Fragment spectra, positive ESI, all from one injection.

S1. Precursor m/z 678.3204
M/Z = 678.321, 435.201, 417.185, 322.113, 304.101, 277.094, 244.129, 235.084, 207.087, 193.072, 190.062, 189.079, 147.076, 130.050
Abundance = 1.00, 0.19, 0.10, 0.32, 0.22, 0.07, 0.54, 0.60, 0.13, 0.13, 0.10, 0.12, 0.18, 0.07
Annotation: Tentative composition C29H44N9O10+. Observed at 1.8 min.
Assigned peaks: 678.321 C29H44N9O10+ precursor; 190.062 C9H8N3O2+; 147.076 C5H11N2O3+; 130.050 C5H8NO3+

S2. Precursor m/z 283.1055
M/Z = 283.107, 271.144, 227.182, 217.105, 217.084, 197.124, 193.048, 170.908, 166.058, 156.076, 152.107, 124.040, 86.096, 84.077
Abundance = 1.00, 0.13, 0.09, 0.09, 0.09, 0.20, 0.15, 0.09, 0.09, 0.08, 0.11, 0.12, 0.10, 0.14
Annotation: The ion is C14H16N2NaO3+. Another ion of the same compound would help confirm this. Observed at 1.6 min.

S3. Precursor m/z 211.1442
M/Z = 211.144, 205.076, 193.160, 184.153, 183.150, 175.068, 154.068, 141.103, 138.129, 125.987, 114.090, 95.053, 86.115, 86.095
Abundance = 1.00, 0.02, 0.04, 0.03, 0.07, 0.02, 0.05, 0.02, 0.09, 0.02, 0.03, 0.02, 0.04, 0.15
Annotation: [M+H]+ of C11H18N2O2; a weak lead is Cyclo(proline-leucine), CC(C)CC1NC(=O)C2CCCN2C1=O or something close to it. Observed at 1.8 min.
Candidates for C11H18N2O2 [M+H]+, with the chance of each: Cyclo(proline-leucine), CC(C)CC1NC(=O)C2CCCN2C1=O 0.39; CCCCC1NC(=O)C2CCCN2C1=O 0.05; not listed 0.56
Assigned peaks: 211.144 C11H19N2O2+ precursor; 183.150 C10H19N2O+ (loss of CO); 141.103 C7H13N2O+ (loss of C4H6O); 138.129 C9H16N+ (loss of C2H3NO2); 114.090 C6H12NO+ (loss of C5H7NO); 86.095 C5H12N+

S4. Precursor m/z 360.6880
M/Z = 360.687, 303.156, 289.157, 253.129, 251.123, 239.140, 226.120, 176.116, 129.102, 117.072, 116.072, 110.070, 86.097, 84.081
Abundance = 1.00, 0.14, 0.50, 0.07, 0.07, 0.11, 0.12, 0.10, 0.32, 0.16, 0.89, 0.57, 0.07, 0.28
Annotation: By mass alone: 116.072 C5H10NO2+, 86.097 C5H12N+, 84.081 C5H10N+. Often a marker: 84.081 (lysine or pipecolate immonium); isomers are possible. Observed at 1.6 min.

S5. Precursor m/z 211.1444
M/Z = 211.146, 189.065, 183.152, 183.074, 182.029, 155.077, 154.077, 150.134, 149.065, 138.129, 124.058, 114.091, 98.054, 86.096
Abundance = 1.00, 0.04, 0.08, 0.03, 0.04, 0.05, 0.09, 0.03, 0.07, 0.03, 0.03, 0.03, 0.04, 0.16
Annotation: Ion C11H19N2O2+, likely [M+H]+ of C11H18N2O2; structure open. Observed at 1.7 min.

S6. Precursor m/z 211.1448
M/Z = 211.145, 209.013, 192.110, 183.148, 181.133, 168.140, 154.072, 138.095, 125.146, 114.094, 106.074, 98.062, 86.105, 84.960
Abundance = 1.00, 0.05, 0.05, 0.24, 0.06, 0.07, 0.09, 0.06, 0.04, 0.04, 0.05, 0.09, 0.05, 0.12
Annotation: Tentative composition C11H19N2O2+. Observed at 1.7 min.

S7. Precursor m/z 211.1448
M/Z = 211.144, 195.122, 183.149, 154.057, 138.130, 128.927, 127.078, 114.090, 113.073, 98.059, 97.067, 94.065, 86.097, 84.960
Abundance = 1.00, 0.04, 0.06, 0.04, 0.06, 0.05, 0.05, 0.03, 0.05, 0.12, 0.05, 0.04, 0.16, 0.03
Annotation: [M+H]+ of C11H18N2O2; a weak lead is Cyclo(proline-leucine), CC(C)CC1NC(=O)C2CCCN2C1=O or something close to it. Observed at 1.7 min.

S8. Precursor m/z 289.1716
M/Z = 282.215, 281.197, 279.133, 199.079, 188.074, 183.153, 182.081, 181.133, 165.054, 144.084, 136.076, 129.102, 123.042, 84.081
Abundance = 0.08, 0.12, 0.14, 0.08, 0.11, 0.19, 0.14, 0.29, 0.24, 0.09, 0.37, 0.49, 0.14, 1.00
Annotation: By mass alone: 84.081 C5H10N+. Often a marker: 84.081 (lysine or pipecolate immonium); isomers are possible. Observed at 1.7 min.

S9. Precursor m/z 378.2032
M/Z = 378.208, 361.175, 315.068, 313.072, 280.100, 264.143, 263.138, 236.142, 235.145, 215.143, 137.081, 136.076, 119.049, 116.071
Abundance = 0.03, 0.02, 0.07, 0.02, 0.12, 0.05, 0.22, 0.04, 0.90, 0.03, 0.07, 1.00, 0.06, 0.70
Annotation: [M+H]+ of C19H27N3O5; a weak lead is Tyr-Val-Pro, CC(C)C(NC(=O)C(N)Cc1ccc(O)cc1)C(=O)N1CCCC1C(=O)O or something close to it. Class: Carboxylic acids and derivatives. Observed at 1.7 min.
Candidates for C19H27N3O5 [M+H]+, with the chance of each: Val-Tyr-Pro, CC(C)C(N)C(=O)NC(Cc1ccc(O)cc1)C(=O)N1CCCC1C(=O)O 0.27; Tyr-Val-Pro, CC(C)C(NC(=O)C(N)Cc1ccc(O)cc1)C(=O)N1CCCC1C(=O)O 0.20; not listed 0.53
Assigned peaks: 263.138 C14H19N2O3+; 235.145 C13H19N2O2+; 136.076 C8H10NO+; 119.049 C8H7O+; 116.071 C5H10NO2+

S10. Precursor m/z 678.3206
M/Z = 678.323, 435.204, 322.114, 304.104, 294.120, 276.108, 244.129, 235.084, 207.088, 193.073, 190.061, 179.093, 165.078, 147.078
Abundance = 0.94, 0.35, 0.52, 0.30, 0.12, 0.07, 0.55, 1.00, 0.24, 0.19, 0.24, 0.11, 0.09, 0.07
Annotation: Tentative composition C29H44N9O10+. Observed at 1.8 min.
Assigned peaks: 678.323 C29H44N9O10+ precursor; 207.088 C9H11N4O2+; 190.061 C9H8N3O2+

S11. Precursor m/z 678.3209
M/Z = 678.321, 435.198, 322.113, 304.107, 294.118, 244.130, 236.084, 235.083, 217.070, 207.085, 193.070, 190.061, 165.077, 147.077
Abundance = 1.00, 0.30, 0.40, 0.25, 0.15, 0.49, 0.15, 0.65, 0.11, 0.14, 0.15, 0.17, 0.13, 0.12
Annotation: Tentative composition C29H44N9O10+. Observed at 1.7 min.
Assigned peaks: 678.321 C29H44N9O10+ precursor; 190.061 C9H8N3O2+; 147.077 C5H11N2O3+

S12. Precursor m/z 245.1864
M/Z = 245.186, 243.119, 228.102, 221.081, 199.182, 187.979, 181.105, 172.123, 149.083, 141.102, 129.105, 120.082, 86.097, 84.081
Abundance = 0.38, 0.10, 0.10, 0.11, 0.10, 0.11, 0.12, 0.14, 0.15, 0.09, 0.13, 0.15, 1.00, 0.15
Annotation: Ion C12H25N2O3+, likely [M+H]+ of C12H24N2O3; structure open. Observed at 1.7 min.
Candidates for C12H24N2O3 [M+H]+, with the chance of each: Leucylleucine, CC(C)CC(N)C(=O)NC(CC(C)C)C(=O)O 0.13; H-Leu-Ile-OH, CCC(C)C(NC(=O)C(N)CC(C)C)C(=O)O 0.05; not listed 0.82
Assigned peaks: 245.186 C12H25N2O3+ precursor; 199.182 C11H23N2O+ (loss of CH2O2); 141.102 C7H13N2O+; 86.097 C5H12N+; 84.081 C5H10N+

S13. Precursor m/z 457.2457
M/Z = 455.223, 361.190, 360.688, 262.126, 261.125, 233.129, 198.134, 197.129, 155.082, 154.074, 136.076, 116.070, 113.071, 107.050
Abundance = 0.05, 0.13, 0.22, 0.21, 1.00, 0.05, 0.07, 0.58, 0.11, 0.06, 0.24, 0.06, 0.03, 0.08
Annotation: [M+H]+ of C24H32N4O5; a weak lead is Mabetailiamide, CC(C)C1NC(=O)C2CCCN2C(=O)C(Cc2ccc(O)cc2)NC(=O)C2CCCN2C1=O or something close to it. Class: Carboxylic acids and derivatives. Observed at 1.7 min.
Candidates for C24H32N4O5 [M+H]+, with the chance of each: Mabetailiamide, CC(C)C1NC(=O)C2CCCN2C(=O)C(Cc2ccc(O)cc2)NC(=O)C2CCCN2C1=O 0.54; not listed 0.46
Assigned peaks: 361.190 C23H25N2O2+ (loss of CH8N2O3); 233.129 C13H17N2O2+; 197.129 C10H17N2O2+; 155.082 C7H11N2O2+; 136.076 C8H10NO+; 116.070 C5H10NO2+; 107.050 C7H7O+

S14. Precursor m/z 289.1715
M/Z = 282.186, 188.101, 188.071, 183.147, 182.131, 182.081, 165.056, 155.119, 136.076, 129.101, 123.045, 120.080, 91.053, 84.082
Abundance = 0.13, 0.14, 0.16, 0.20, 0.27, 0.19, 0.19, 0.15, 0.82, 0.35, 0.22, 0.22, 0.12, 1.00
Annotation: By mass alone: 84.082 C5H10N+. Often a marker: 84.082 (lysine or pipecolate immonium); isomers are possible. Observed at 1.7 min.

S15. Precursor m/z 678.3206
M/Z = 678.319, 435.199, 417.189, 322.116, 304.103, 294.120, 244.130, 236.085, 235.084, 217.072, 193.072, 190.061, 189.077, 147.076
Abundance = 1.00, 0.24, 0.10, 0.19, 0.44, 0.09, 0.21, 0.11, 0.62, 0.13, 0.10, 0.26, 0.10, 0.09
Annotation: Tentative composition C29H44N9O10+. Observed at 1.6 min.
Assigned peaks: 678.319 C29H44N9O10+ precursor; 190.061 C9H8N3O2+; 147.076 C5H11N2O3+

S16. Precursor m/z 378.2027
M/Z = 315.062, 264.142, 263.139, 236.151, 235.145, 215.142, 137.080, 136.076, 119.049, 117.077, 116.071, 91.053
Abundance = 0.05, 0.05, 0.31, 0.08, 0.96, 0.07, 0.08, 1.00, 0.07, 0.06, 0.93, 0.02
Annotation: [M+H]+ of C19H27N3O5; a weak lead is Tyr-Val-Pro, CC(C)C(NC(=O)C(N)Cc1ccc(O)cc1)C(=O)N1CCCC1C(=O)O or something close to it. Class: Carboxylic acids and derivatives. Observed at 1.7 min.
Candidates for C19H27N3O5 [M+H]+, with the chance of each: Val-Tyr-Pro, CC(C)C(N)C(=O)NC(Cc1ccc(O)cc1)C(=O)N1CCCC1C(=O)O 0.27; Tyr-Val-Pro, CC(C)C(NC(=O)C(N)Cc1ccc(O)cc1)C(=O)N1CCCC1C(=O)O 0.20; not listed 0.53
Assigned peaks: 263.139 C14H19N2O3+; 235.145 C13H19N2O2+; 215.142 C15H19O+; 136.076 C8H10NO+; 119.049 C8H7O+; 116.071 C5H10NO2+

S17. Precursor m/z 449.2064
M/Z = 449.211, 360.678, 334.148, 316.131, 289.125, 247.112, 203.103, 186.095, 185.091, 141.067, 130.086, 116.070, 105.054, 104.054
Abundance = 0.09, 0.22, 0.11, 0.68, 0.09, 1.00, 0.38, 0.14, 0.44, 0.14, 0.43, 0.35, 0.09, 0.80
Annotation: Likely CSCCC(NC(=O)C(NC(=O)C(N)C(C)O)C(C)O)C(=O)N1CCCC1C(=O)O or a close isomer (C18H32N4O7S, [M+H]+). Class: Carboxylic acids and derivatives. Observed at 1.8 min.
Candidates for C18H32N4O7S [M+H]+, with the chance of each: CSCCC(NC(=O)C(NC(=O)C(N)C(C)O)C(C)O)C(=O)N1CCCC1C(=O)O 0.76; not listed 0.24
Assigned peaks: 203.103 C8H15N2O4+; 185.091 C8H13N2O3+; 141.067 C6H9N2O2+; 130.086 C6H12NO2+; 116.070 C5H10NO2+; 105.054 C4H9O3+; 104.054 C4H10NS+

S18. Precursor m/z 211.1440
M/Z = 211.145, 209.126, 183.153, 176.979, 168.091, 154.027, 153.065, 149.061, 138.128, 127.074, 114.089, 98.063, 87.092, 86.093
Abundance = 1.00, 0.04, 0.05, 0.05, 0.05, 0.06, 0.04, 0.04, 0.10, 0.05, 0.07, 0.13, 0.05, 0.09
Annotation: Tentative composition C11H19N2O2+. Observed at 1.7 min.

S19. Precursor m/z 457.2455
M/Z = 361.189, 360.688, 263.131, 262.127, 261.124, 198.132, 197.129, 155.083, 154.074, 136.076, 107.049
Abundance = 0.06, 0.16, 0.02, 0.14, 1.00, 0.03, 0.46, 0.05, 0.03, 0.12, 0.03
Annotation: [M+H]+ of C24H32N4O5; a weak lead is Mabetailiamide, CC(C)C1NC(=O)C2CCCN2C(=O)C(Cc2ccc(O)cc2)NC(=O)C2CCCN2C1=O or something close to it. Class: Carboxylic acids and derivatives. Observed at 1.6 min.
Candidates for C24H32N4O5 [M+H]+, with the chance of each: Mabetailiamide, CC(C)C1NC(=O)C2CCCN2C(=O)C(Cc2ccc(O)cc2)NC(=O)C2CCCN2C1=O 0.59; not listed 0.41
Assigned peaks: 261.124 C14H17N2O3+; 197.129 C10H17N2O2+; 155.083 C7H11N2O2+; 136.076 C8H10NO+

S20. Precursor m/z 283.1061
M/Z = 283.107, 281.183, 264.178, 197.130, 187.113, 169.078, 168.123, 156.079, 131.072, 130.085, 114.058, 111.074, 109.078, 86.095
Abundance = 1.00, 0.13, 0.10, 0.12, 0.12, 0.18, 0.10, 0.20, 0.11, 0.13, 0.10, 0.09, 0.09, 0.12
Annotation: The ion is C14H16N2NaO3+. Another ion of the same compound would help confirm this. Observed at 1.6 min.

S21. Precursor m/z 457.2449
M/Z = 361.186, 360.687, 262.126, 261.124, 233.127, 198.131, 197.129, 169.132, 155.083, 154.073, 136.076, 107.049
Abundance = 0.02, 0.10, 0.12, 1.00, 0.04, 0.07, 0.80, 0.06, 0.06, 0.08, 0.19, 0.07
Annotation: [M+H]+ of C24H32N4O5; a weak lead is Mabetailiamide, CC(C)C1NC(=O)C2CCCN2C(=O)C(Cc2ccc(O)cc2)NC(=O)C2CCCN2C1=O or something close to it. Observed at 1.6 min.
Candidates for C24H32N4O5 [M+H]+, with the chance of each: Mabetailiamide, CC(C)C1NC(=O)C2CCCN2C(=O)C(Cc2ccc(O)cc2)NC(=O)C2CCCN2C1=O 0.59; not listed 0.41
Assigned peaks: 197.129 C10H17N2O2+; 169.132 C9H17N2O+; 155.083 C7H11N2O2+; 136.076 C8H10NO+; 107.049 C7H7O+

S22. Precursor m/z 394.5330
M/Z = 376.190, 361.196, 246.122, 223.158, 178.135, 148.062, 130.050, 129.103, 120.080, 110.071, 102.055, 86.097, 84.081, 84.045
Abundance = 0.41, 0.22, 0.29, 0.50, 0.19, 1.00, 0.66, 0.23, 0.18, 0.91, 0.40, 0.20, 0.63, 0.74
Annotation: By mass alone: 102.055 C4H8NO2+, 86.097 C5H12N+, 84.081 C5H10N+, 84.045 C4H6NO+. Often a marker: 86.097 (leucine or isoleucine immonium), 84.081 (lysine or pipecolate immonium), 84.045 (glutamate or glutamine fragment); isomers are possible. Observed at 1.5 min.

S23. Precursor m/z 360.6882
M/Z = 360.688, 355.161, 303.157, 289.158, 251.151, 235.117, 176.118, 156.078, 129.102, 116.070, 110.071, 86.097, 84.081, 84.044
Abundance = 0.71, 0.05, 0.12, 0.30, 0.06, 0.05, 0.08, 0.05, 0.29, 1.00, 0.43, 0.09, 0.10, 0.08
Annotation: By mass alone: 116.070 C5H10NO2+, 86.097 C5H12N+, 84.081 C5H10N+. Observed at 1.7 min.

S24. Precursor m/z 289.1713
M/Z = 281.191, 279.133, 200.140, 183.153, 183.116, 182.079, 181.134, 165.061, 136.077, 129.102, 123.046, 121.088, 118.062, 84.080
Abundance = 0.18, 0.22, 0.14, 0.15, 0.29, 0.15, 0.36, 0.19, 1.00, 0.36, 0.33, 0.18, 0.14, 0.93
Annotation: By mass alone: 84.080 C5H10N+. Often a marker: 84.080 (lysine or pipecolate immonium); isomers are possible. Observed at 1.7 min.

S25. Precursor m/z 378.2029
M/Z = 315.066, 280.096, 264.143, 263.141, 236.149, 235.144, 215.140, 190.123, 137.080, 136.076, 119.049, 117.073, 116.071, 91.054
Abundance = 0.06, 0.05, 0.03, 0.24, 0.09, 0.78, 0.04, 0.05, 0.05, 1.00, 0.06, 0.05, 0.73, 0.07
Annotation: [M+H]+ of C19H27N3O5; a weak lead is Tyr-Val-Pro, CC(C)C(NC(=O)C(N)Cc1ccc(O)cc1)C(=O)N1CCCC1C(=O)O or something close to it. Observed at 1.7 min.
Candidates for C19H27N3O5 [M+H]+, with the chance of each: Val-Tyr-Pro, CC(C)C(N)C(=O)NC(Cc1ccc(O)cc1)C(=O)N1CCCC1C(=O)O 0.27; Tyr-Val-Pro, CC(C)C(NC(=O)C(N)Cc1ccc(O)cc1)C(=O)N1CCCC1C(=O)O 0.20; not listed 0.53
Assigned peaks: 235.144 C13H19N2O2+; 215.140 C10H19N2O3+; 190.123 C12H16NO+; 136.076 C8H10NO+; 119.049 C8H7O+; 116.071 C5H10NO2+; 91.054 C7H7+

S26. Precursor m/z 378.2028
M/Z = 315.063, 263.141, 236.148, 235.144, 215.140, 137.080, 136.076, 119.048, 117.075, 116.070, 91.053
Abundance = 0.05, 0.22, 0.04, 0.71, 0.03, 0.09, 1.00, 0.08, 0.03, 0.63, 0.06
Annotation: Likely Tyr-Val-Pro, CC(C)C(NC(=O)C(N)Cc1ccc(O)cc1)C(=O)N1CCCC1C(=O)O or a close isomer (C19H27N3O5, [M+H]+). Observed at 1.7 min.
Candidates for C19H27N3O5 [M+H]+, with the chance of each: Tyr-Val-Pro, CC(C)C(NC(=O)C(N)Cc1ccc(O)cc1)C(=O)N1CCCC1C(=O)O 0.78; not listed 0.22
Assigned peaks: 235.144 C13H19N2O2+; 136.076 C8H10NO+; 119.048 C8H7O+; 116.070 C5H10NO2+; 91.053 C7H7+

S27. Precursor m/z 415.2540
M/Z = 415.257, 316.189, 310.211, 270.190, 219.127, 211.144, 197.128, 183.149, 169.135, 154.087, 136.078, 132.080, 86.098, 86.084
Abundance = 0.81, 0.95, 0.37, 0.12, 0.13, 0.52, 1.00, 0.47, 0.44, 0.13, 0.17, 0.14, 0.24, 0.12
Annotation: Ion C19H35N4O6+, likely [M+H]+ of C19H34N4O6; structure open. Class: Polypeptides. This scan alone may not settle the call. Observed at 1.7 min.
Assigned peaks: 415.257 C19H35N4O6+ precursor; 310.211 C16H28N3O3+; 211.144 C11H19N2O2+; 197.128 C10H17N2O2+; 183.149 C10H19N2O+; 154.087 C8H12NO2+; 132.080 C9H10N+

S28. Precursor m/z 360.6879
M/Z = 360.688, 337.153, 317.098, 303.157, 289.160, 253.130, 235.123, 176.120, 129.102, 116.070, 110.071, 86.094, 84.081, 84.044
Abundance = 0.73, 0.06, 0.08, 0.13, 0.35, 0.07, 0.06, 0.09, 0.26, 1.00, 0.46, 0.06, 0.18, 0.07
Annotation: By mass alone: 116.070 C5H10NO2+, 84.081 C5H10N+. Often a marker: 84.081 (lysine or pipecolate immonium); isomers are possible. Observed at 1.7 min.

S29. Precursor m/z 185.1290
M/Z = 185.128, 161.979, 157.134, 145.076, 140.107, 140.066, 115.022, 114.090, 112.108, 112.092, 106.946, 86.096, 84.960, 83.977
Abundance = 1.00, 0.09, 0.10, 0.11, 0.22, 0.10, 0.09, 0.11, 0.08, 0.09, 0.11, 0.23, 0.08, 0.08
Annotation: Tentative composition C9H17N2O2+. Observed at 1.8 min.

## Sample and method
Study organism: Escherichia coli
Instrument: maXis 4G
Sample: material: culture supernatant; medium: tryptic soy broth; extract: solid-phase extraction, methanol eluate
Data set: AMG Bloom Attack
